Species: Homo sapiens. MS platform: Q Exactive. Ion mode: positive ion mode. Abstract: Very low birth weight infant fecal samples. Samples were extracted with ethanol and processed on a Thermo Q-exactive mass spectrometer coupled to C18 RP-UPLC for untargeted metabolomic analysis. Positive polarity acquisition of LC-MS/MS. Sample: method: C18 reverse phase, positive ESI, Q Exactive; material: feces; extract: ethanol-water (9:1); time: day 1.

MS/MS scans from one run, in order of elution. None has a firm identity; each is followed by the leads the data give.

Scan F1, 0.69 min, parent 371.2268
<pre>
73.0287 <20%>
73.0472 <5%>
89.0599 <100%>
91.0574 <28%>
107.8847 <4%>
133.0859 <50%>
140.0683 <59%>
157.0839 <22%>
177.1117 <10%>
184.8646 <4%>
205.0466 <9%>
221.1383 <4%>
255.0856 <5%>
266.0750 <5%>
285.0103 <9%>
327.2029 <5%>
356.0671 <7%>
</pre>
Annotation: [M+H]+ of C16H34O9, probably Octaethylene glycol, OCCOCCOCCOCCOCCOCCOCCOCCO. This scan alone may not settle the call.
Assigned peaks: 327.2029 C14H31O8+ loss of C2H4O; 221.1383 C10H21O5+ from *CCOCCOCCOCCOCCO; 177.1117 C8H17O4+ from *CCOCCOCCOCCO; 133.0859 C6H13O3+ from *CCOCCOCCO; 89.0599 C4H9O2+ from *CCOCCO; 73.0287 C3H5O2+
Ranked candidates for C16H34O9 [M+H]+: Octaethylene glycol, OCCOCCOCCOCCOCCOCCOCCOCCO, p=82%; other, p=18%

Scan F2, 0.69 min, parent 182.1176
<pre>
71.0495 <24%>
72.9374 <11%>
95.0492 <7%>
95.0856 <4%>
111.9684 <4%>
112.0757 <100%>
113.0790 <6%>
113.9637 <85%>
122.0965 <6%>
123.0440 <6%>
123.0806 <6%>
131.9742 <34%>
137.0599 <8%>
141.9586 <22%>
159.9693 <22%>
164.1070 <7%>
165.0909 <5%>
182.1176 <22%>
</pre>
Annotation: Likely formula C10H15NO2 ([M+H]+, ion C10H16NO2+). Much of the strong signal is not assigned to this ion.

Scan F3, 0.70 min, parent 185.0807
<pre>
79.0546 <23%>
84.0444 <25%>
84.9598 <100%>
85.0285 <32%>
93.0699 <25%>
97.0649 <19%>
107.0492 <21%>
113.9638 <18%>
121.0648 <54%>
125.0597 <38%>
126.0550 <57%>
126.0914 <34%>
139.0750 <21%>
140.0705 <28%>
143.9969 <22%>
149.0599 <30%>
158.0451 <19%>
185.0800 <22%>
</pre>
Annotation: Likely formula C9H12O4 ([M+H]+, ion C9H13O4+).

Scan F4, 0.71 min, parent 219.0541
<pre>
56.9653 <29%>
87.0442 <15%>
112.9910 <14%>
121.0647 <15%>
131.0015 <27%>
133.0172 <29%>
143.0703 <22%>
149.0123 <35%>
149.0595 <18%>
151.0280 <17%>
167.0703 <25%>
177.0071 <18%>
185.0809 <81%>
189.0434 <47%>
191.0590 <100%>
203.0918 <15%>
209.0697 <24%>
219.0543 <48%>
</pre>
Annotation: Probably not a sample metabolite as such: calcium adduct ion, CaC7H15O5+. This scan alone may not settle the call.

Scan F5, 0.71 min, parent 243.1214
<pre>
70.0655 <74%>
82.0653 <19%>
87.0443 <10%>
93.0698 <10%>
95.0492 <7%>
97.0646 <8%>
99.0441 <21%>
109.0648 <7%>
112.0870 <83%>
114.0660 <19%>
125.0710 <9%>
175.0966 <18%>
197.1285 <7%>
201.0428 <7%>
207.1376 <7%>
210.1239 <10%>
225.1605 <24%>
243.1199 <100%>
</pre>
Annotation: Low-mass fragments fit 114.0660 C4H8N3O+, 112.0870 C5H10N3+, 99.0441 C5H7O2+, 95.0492 C6H7O+, 93.0698 C7H9+, 87.0443 C4H7O2+, 82.0653 C5H8N+, 70.0655 C4H8N+. Formula: undetermined. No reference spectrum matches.

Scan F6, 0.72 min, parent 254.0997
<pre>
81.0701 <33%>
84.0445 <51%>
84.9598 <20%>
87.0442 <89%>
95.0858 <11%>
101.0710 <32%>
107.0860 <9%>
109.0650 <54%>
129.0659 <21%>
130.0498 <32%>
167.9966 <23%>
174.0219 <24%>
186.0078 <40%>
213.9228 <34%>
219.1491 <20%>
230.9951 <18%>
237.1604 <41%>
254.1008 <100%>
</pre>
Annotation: Ion formula probably C10H17NNaO5+. This ion alone may not settle the call.

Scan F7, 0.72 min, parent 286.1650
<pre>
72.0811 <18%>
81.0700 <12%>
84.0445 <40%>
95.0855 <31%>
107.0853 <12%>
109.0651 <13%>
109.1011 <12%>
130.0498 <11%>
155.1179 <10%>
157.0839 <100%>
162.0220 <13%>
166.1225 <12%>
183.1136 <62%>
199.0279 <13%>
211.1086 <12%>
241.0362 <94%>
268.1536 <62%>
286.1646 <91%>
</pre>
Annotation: Ion formula probably C14H24NO5+. This scan alone may not settle the call.

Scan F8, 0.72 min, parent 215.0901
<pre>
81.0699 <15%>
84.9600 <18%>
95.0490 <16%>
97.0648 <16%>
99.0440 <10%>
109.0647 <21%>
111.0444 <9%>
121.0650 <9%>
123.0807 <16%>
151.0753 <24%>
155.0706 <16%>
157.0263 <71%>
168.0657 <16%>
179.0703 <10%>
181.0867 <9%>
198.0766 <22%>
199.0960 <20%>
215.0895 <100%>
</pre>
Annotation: Losses from the precursor: 2 H2O to 179.0703, CH2O2 + H2O to 151.0753. Low-mass fragments fit 168.0657 C8H10NO3+, 155.0706 C8H11O3+, 123.0807 C8H11O+, 121.0650 C8H9O+, 111.0444 C6H7O2+, 81.0699 C6H9+. Formula: undetermined. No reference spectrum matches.

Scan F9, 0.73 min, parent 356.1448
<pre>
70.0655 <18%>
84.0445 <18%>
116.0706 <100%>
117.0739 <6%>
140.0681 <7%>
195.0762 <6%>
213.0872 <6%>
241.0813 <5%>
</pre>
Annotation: Likely formula C15H21N3O7 ([M+H]+, ion C15H22N3O7+).
Assigned peaks: 241.0813 C10H13N2O5+; 213.0872 C9H13N2O4+; 195.0762 C9H11N2O3+; 116.0706 C5H10NO2+; 84.0445 C4H6NO+; 70.0655 C4H8N+
Ranked candidates: Glu-Glu-Pro, NC(CCC(=O)O)C(=O)NC(CCC(=O)O)C(=O)N1CCCC1C(=O)O as [M+H-H2O]+, p=18%; O=C(O)CCC(NC(=O)C1CCC(=O)N1)C(=O)N1CCCC1C(=O)O as [M+H]+ (in silico), p=13%; other, p=69%

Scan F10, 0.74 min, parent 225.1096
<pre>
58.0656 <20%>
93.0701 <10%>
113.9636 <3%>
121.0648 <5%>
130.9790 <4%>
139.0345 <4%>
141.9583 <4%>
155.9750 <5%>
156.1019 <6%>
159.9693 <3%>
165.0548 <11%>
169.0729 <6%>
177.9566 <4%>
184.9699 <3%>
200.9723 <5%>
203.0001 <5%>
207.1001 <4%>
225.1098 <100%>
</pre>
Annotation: Likely formula C10H18O4 ([M+Na]+, ion C10H18NaO4+).

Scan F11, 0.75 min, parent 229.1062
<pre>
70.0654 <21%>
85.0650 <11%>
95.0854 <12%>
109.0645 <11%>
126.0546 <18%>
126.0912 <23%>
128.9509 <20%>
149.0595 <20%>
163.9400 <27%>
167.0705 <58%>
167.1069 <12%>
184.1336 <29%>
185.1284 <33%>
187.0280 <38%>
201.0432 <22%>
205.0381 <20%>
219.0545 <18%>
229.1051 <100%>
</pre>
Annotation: Low-mass fragments fit 95.0854 C7H11+, 85.0650 C5H9O+, 70.0654 C4H8N+. Formula: undetermined. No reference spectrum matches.

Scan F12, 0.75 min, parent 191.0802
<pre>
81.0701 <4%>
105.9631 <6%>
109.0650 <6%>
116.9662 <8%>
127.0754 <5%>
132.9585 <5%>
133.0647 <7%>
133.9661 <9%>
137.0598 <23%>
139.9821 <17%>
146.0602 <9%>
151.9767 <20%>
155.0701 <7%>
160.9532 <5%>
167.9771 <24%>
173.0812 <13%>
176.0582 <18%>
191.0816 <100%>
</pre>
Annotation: Low-mass fragments fit 109.0650 C7H9O+, 81.0701 C6H9+. Formula: undetermined. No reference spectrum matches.

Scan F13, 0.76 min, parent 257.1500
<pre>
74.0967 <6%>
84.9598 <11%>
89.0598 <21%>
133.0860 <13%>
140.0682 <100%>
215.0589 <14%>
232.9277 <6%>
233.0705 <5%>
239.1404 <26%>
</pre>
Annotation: Ion formula probably C15H22NaO2+. This ion alone may not settle the call. Much of the strong signal is not assigned to this ion.

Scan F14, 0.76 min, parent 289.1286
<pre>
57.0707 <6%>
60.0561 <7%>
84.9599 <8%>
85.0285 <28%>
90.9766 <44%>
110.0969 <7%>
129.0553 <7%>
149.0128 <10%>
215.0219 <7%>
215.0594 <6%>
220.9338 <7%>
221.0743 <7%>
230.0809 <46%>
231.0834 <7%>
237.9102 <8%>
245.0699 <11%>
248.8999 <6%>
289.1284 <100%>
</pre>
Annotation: Ion formula probably C14H17N4O3+. This scan alone may not settle the call.

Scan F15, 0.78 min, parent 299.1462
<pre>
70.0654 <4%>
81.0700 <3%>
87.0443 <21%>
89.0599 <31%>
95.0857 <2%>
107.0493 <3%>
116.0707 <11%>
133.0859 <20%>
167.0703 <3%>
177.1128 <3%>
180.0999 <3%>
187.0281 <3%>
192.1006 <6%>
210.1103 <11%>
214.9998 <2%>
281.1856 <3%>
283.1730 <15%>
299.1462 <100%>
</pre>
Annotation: Low-mass fragments fit 116.0707 C5H10NO2+, 107.0493 C7H7O+, 95.0857 C7H11+, 89.0599 C4H9O2+, 87.0443 C4H7O2+, 81.0700 C6H9+, 70.0654 C4H8N+. Formula: undetermined. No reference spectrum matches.
